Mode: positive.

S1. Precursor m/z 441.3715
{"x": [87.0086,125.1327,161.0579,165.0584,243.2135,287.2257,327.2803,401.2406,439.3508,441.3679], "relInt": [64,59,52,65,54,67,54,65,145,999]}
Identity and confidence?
Best ion formula, uncertain: C30H49O2+. A better scan would help confirm this. Observed at 8.2 min.

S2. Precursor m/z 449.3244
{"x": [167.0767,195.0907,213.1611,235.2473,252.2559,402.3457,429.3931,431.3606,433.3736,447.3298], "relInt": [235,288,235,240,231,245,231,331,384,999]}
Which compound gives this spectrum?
Ion formula C25H46NaO5+; adduct and structure open. This ion alone may not settle the call. Much of the strong signal is not assigned to this ion. Observed at 8.2 min.

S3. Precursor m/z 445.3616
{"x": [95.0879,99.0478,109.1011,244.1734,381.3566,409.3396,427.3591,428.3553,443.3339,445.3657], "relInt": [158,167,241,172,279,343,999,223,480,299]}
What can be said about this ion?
Best ion formula, uncertain: C29H49O3+. A better scan would help confirm this. Much of the strong signal is not assigned to this ion. Observed at 8.3 min.

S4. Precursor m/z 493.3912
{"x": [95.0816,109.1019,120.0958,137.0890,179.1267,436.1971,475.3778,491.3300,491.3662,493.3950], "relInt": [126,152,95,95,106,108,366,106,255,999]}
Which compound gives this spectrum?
Small ions: 109.1019 C8H13+. Observed at 8.3 min.

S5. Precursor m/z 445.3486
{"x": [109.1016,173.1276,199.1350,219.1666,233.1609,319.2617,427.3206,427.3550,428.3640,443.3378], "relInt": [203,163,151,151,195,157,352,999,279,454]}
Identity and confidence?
Small ions: 109.1016 C8H13+. Observed at 8.3 min.

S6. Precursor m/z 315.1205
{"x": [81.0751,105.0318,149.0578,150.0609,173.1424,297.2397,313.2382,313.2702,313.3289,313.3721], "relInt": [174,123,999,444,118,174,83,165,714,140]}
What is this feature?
Ion formula C18H19O5+; adduct and structure open. A better scan would help confirm this. Much of the strong signal is not assigned to this ion. Observed at 8.3 min.

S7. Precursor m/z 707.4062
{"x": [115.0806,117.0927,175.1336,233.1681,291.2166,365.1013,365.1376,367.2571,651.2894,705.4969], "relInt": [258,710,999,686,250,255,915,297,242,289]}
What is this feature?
Small ions: 117.0927 C6H13O2+. Observed at 8.3 min.

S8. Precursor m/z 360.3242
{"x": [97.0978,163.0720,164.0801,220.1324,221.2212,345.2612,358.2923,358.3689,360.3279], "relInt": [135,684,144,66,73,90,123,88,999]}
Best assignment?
Best ion formula, uncertain: C22H43NNaO+. This ion alone may not settle the call. Observed at 8.4 min.

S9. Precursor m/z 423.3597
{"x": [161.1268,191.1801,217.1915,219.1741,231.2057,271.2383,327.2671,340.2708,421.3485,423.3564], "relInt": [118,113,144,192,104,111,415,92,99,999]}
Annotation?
Candidate ion formulas, none certain: C25H47N2O3+ 0.16. Observed at 8.4 min.

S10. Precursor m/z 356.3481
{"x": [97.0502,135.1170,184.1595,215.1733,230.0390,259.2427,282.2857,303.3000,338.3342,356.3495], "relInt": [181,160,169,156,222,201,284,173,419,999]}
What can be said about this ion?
Best ion formula, uncertain: C22H46NO2+. A better scan would help confirm this. Observed at 8.4 min.

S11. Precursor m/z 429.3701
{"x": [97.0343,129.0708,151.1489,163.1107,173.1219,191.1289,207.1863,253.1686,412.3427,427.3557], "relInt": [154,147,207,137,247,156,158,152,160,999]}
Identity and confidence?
Ion formula C29H49O2+; adduct and structure open. A better scan would help confirm this. Observed at 8.5 min.

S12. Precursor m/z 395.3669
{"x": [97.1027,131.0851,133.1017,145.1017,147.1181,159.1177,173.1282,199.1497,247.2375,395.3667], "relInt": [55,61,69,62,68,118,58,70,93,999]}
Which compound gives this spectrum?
Best ion formula, uncertain: C29H47+. A better scan would help confirm this. Observed at 8.5 min.

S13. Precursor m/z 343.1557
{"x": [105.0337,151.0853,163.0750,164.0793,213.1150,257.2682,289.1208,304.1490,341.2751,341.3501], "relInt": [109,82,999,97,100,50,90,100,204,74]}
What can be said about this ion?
[M+H]+ of C20H22O5, probably Di(propylene glycol) dibenzoate, CC(COCC(C)OC(=O)c1ccccc1)OC(=O)c1ccccc1. Confidence 0.83. Observed at 8.5 min.
Peak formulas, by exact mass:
- 105.0337: C7H5O+ benzoyl
- 163.0750: C10H11O2+ (*CC(C)OC(=O)c1ccccc1)
- 289.1208: C20H17O2+ loss of 3 H2O
Ranked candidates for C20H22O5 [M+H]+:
- Di(propylene glycol) dibenzoate, CC(COCC(C)OC(=O)c1ccccc1)OC(=O)c1ccccc1 0.83
- none of these 0.17

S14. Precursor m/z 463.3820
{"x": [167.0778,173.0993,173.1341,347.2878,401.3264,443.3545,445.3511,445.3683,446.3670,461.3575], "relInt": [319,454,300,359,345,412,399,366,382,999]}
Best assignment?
Best ion formula, uncertain: C29H51O4+. A better scan would help confirm this. Much of the strong signal is not assigned to this ion. Observed at 8.5 min.

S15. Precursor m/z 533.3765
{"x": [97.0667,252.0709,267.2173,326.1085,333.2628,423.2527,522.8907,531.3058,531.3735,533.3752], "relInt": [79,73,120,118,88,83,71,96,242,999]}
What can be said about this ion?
Best ion formula, uncertain: C30H54NaO6+. This ion alone may not settle the call. Observed at 8.6 min.

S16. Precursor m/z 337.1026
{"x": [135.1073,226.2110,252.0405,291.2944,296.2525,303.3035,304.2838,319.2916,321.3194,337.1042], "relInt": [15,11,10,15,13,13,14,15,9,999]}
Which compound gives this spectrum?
Best ion formula, uncertain: C18H18NaO5+. This ion alone may not settle the call. Observed at 8.6 min.

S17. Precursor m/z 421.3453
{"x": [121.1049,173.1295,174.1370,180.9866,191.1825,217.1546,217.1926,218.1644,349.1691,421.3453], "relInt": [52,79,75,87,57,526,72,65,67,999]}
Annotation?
Ion formula C30H45O+; adduct and structure open. A better scan would help confirm this. Observed at 8.7 min.

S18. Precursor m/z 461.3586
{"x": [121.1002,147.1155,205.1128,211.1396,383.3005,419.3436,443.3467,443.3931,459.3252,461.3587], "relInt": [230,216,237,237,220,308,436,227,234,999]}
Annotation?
Neutral losses: H2O to 443.3467. Observed at 8.7 min.

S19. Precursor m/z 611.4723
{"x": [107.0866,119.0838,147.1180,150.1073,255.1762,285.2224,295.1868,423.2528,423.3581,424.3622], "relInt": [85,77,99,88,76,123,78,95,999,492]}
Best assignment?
C39H63O5+; most likely C39H62O5 as [M+H]+. No structure assigned. A better scan would help confirm this. Confidence 0.77. Observed at 8.8 min.
Peak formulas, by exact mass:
- 107.0866: C8H11+
- 119.0838: C9H11+
- 147.1180: C11H15+
- 255.1762: C18H23O+
- 285.2224: C20H29O+
- 423.3581: C30H47O+ loss of C9H16O4

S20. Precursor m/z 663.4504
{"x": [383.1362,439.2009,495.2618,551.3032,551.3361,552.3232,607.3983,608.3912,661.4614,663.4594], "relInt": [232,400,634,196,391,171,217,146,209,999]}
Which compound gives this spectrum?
C42H64O4P+; most likely C42H63O4P as [M+H]+. No structure assigned. Observed at 8.8 min.

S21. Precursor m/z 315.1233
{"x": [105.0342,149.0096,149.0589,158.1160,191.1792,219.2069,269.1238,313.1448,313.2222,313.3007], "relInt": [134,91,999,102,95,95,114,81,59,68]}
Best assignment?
Tentatively Diethylene glycol dibenzoate, O=C(OCCOCCOC(=O)c1ccccc1)c1ccccc1 (C18H18O5, [M+H]+). Confidence 0.70. Observed at 8.8 min.
Peak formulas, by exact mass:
- 105.0342: C7H5O+
- 149.0589: C9H9O2+ loss of C9H10O3
Ranked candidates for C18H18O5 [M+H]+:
- Diethylene glycol dibenzoate, O=C(OCCOCCOC(=O)c1ccccc1)c1ccccc1 0.70
- none of these 0.30

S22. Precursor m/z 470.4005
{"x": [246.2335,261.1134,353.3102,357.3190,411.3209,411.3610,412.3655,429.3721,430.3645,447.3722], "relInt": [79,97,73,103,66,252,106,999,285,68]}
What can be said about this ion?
Candidate ion formulas, none certain: C31H52NO2+ 0.50. The first would be C31H51NO2 as [M+H]+. Assuming C31H52NO2+: fragments: 430.3645 C28H48NO2+, 429.3721 C29H49O2+, 411.3610 C29H47O+, 357.3190 C25H41O+. Observed at 8.8 min.

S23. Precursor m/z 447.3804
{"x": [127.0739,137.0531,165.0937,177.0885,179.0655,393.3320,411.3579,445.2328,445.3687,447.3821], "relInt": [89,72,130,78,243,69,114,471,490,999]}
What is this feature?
Best ion formula, uncertain: C29H51O3+. A better scan would help confirm this. Observed at 8.9 min.

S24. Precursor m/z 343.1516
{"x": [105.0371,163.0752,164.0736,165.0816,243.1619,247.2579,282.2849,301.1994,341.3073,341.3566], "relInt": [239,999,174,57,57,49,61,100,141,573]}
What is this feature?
Likely Di(propylene glycol) dibenzoate, CC(COCC(C)OC(=O)c1ccccc1)OC(=O)c1ccccc1 or a close isomer (C20H22O5, [M+H]+). Much of the strong signal is not assigned to this ion. Observed at 8.9 min.

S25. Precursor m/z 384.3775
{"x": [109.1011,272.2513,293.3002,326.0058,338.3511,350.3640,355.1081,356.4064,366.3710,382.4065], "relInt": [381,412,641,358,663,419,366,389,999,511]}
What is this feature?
Neutral losses: H2O to 366.3710. Observed at 8.9 min.

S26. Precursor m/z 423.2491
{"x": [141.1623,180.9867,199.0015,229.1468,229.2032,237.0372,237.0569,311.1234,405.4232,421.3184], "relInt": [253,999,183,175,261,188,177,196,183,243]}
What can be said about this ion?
Best ion formula, uncertain: C20H40O7P+. A better scan would help confirm this. Much of the strong signal is not assigned to this ion. Observed at 9.0 min.

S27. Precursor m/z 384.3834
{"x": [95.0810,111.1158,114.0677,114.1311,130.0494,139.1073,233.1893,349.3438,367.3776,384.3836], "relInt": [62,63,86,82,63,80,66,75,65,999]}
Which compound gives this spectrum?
Best ion formula, uncertain: C24H50NO2+. Observed at 9.0 min.

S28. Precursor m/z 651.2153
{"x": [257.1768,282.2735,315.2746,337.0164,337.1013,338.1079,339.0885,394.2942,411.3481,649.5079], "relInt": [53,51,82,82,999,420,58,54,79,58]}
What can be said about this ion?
Ion formula C36H36NaO10+; adduct and structure open. A better scan would help confirm this. Confidence 0.90. Observed at 9.0 min.
Peak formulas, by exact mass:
- 257.1768: C14H25O4+
- 339.0885: C19H15O6+

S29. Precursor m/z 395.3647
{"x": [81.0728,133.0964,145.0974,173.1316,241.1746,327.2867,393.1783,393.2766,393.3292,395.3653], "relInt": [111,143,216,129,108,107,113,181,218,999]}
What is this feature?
Best ion formula, uncertain: C29H47+. A better scan would help confirm this. Much of the strong signal is not assigned to this ion. Observed at 9.0 min.

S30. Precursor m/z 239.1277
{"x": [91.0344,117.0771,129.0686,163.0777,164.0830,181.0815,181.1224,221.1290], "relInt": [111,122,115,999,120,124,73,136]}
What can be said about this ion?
Ion formula C13H19O4+; adduct and structure open. A better scan would help confirm this. Much of the strong signal is not assigned to this ion. Observed at 9.0 min.

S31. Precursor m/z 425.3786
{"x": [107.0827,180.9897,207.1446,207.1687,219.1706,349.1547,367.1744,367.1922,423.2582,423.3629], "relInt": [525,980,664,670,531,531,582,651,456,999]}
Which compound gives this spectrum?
Best ion formula, uncertain: C30H49O+. A better scan would help confirm this. Much of the strong signal is not assigned to this ion. Observed at 9.1 min.

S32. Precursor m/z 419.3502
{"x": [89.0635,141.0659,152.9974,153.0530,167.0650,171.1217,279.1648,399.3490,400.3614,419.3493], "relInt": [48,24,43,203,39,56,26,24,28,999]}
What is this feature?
Best ion formula, uncertain: C27H47O3+. A better scan would help confirm this. Observed at 9.1 min.

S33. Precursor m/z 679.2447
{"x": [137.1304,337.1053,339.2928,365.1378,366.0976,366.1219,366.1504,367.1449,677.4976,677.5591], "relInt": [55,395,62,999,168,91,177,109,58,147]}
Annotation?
Best ion formula, uncertain: C35H35N8O5S+. Confidence 0.57. Observed at 9.1 min.
Ranked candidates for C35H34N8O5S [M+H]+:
- [C-]#[N+]C(=Cc1cc2c(s1)-c1ccc(N(C)CCOC(=O)NCc3ccc(COc4nc(N)nc5nc[nH]c45)cc3)cc1C2(C)C)C(=O)OC 0.20
- COC(=O)C(C#N)=Cc1cc2c(s1)-c1ccc(N(C)CCOC(=O)NCc3ccc(COc4nc(N)nc5nc[nH]c45)cc3)cc1C2(C)C 0.10
- none of these 0.70

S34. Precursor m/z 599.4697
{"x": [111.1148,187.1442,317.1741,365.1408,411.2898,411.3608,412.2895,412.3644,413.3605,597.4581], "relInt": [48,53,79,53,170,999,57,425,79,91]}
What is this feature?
Best ion formula, uncertain: C38H63O5+. A better scan would help confirm this. Confidence 0.72. Observed at 9.1 min.
Peak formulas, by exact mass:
- 317.1741: C19H25O4+
- 411.2898: C27H39O3+ loss of C11H24O2
- 411.3608: C29H47O+ loss of C9H16O4
- 413.3605: C25H49O4+ loss of C13H14O
Ranked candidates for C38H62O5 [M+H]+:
- CCC(CCC(C)C1CCC2C3C(=O)C=C4CC(OC(=O)CCCCCCCC(=O)O)CCC4(C)C3CCC12C)C(C)C (in silico) 0.10
- none of these 0.90

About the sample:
Sample origin: Homo sapiens
MS platform: maXis
Study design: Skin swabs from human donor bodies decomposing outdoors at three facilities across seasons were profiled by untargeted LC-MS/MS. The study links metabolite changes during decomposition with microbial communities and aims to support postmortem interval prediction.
Clinical group: deceased
Extract: 80% methanol
Method: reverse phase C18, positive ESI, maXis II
Treatment: decomposition of donor body outdoors
Material: skin swab
Data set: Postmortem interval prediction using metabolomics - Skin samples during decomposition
